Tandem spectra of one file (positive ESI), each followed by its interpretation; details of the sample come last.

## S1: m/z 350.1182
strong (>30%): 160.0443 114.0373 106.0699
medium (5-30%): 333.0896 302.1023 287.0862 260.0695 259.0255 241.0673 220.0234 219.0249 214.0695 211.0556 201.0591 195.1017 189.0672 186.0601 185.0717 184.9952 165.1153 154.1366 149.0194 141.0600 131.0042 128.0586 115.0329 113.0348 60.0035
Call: Tentative composition C16H20N3O4S+. (p = 0.69). It comes off at 4.4 min.
Peaks:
113.0348: C4H5N2O2+
114.0373: C5H8NS+
115.0329: C4H7N2S+
185.0717: C11H9N2O+
189.0672: C10H9N2O2+
195.1017: C11H15O3+
201.0591: C9H13O3S+
214.0695: C13H12NS+
241.0673: C15H13OS+
260.0695: C9H14N3O4S+ loss of C7H6
287.0862: C15H15N2O2S+ loss of CH5NO2
333.0896: C16H17N2O4S+ loss of NH3

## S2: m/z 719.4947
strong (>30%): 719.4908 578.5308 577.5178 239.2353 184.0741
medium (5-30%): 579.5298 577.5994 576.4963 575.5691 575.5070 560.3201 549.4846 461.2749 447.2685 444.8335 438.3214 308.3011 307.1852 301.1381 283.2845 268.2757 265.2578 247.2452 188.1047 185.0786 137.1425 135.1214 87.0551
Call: Low-mass fragments fit 87.0551 C3H7N2O+. It comes off at 7.3 min.

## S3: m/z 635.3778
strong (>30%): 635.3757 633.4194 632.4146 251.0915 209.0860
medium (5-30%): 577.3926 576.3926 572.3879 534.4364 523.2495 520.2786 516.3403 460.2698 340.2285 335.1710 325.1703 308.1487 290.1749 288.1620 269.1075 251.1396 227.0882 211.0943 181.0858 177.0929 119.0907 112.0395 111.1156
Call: Low-mass fragments fit 112.0395 C5H6NO2+, 111.1156 C8H15+. It comes off at 9.4 min.

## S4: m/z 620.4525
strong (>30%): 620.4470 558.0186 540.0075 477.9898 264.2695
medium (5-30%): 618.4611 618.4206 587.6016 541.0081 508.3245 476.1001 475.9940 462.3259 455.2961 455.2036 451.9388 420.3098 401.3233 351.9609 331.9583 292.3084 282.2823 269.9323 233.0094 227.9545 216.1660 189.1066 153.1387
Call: Low-mass fragments fit 153.1387 C9H17N2+. It comes off at 10.3 min.

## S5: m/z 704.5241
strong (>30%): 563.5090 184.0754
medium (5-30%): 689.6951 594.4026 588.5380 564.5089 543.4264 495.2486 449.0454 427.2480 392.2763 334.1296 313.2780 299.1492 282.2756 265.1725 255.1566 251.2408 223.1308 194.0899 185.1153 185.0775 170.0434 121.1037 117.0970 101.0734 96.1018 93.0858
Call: The ion is C38H75NO8P+. It comes off at 11.6 min.

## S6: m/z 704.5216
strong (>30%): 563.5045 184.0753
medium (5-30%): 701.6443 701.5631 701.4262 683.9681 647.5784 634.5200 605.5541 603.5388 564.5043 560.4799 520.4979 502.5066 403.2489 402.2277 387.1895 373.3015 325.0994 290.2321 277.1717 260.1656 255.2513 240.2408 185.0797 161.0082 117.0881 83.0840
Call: Tentative composition C38H75NO8P+. Likely class: Glycerophospholipids. (p = 0.75). It comes off at 12.2 min.
Peaks:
184.0753: C12H10NO+
260.1656: C16H22NO2+
290.2321: C15H32NO4+
402.2277: C16H37NO8P+
560.4799: C32H67NO4P+
563.5045: C36H67O4+

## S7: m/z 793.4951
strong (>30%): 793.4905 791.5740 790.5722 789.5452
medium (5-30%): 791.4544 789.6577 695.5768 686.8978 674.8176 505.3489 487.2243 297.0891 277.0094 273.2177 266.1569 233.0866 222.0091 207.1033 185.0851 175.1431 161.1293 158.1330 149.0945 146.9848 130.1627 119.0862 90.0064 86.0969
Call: Low-mass fragments fit 119.0862 C9H11+, 86.0969 C5H12N+. Often a marker: 86.0969 (leucine or isoleucine immonium); isomers are possible. It comes off at 12.5 min.

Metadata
Study organism: Homo sapiens
Instrument: maXis
Preparation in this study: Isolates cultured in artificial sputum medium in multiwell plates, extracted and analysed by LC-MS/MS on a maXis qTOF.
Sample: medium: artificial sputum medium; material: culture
Project: CF Strains ASM Media
Keywords: Cystic Fibrosis, isolates, pathogen
MassIVE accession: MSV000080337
